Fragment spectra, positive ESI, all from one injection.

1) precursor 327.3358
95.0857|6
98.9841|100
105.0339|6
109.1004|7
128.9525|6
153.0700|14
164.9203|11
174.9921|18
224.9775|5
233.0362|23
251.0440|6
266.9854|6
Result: Small ions: 109.1004 C8H13+, 95.0857 C7H11+. Retention time: 2207 s.

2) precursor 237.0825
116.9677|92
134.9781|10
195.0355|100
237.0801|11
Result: Reads as calcium adduct ion (CaC8H21O3S+). Retention time: 2328 s.

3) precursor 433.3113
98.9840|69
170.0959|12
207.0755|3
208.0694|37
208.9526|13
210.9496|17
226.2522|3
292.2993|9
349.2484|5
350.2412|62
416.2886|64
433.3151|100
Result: Small ions: 170.0959 C12H12N+. Candidate ion formulas, none certain: C22H42N4NaO3+ (score 0.17, explains 75%). Retention time: 2344 s.

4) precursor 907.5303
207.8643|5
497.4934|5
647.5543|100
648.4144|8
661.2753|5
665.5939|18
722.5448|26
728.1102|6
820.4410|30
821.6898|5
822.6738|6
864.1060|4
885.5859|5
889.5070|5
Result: Tentative composition C49H80O13P+. A better scan would help confirm this. Retention time: 2362 s.
Fragment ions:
- 722.5448 C46H74O6+•
- 497.4934 C32H65O3+

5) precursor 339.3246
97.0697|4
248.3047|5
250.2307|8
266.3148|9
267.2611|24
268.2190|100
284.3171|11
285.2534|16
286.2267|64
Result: Tentative composition C22H43O2+. A better scan would help confirm this. Much of the strong signal is not assigned to this ion. Retention time: 2391 s.

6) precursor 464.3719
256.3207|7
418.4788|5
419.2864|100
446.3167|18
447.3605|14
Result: Tentative composition C28H50NO4+. A better scan would help confirm this. Much of the strong signal is not assigned to this ion. Retention time: 2451 s.

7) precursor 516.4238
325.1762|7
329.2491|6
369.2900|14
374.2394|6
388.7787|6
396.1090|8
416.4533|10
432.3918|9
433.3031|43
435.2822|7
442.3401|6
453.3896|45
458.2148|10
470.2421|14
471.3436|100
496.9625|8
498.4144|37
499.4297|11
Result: Tentative composition C29H58NO6+. Retention time: 2469 s.

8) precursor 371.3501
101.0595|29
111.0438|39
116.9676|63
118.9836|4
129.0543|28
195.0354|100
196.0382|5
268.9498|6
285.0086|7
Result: Small ions: 129.0543 C6H9O3+, 111.0438 C6H7O2+, 101.0595 C5H9O2+. Retention time: 2681 s.

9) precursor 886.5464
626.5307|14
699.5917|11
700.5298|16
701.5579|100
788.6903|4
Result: A weak lead: PI 38:5, C47H81O13P, [M+H]+. The selected precursor is its M+1 isotope peak. Retention time: 2703 s.

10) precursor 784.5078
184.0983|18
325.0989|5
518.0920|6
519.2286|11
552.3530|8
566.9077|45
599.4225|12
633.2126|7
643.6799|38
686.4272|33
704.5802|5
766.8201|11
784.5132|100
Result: Ion formula C42H75NO10P+; adduct and structure open. A better scan would help confirm this. Retention time: 2716 s.

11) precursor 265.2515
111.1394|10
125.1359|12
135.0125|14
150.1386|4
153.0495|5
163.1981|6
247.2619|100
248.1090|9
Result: Tentative composition C18H33O+. Another ion of the same compound would help confirm this. Much of the strong signal is not assigned to this ion. Retention time: 2723 s.

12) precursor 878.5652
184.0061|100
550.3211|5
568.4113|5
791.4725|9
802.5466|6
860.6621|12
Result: Tentative composition C52H81NO8P+. Retention time: 2737 s.

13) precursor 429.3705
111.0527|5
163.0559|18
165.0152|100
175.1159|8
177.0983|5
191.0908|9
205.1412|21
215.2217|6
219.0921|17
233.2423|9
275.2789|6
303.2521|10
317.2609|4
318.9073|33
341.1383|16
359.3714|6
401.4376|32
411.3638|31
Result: Ion formula C29H49O2+; adduct and structure open. A better scan would help confirm this. Much of the strong signal is not assigned to this ion. Retention time: 2751 s.

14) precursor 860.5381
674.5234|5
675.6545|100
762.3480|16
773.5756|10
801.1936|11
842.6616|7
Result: Tentative composition C48H79NO10P+. A better scan would help confirm this. Much of the strong signal is not assigned to this ion. Retention time: 2790 s.

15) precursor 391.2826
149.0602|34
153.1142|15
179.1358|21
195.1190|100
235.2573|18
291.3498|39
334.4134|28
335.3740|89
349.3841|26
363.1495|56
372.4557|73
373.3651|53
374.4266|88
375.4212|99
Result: Tentative composition C24H39O4+. A better scan would help confirm this. Much of the strong signal is not assigned to this ion. Retention time: 2794 s.

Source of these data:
Species: Mus musculus
MS platform: LTQ Orbitrap Velos
Preparation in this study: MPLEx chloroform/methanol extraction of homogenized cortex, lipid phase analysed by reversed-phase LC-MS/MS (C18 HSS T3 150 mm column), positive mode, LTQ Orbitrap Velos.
Sample metadata: extract: MPLEx chloroform/methanol, lipid phase; strain: C57BL/6J; treatment: West Nile virus E218A mutant; material: brain cortex; method: LC-MS/MS lipidomics, positive mode, C18 150 mm; time: 4 days
Dataset: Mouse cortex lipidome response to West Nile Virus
Keywords: omics, lipidomics, WNV
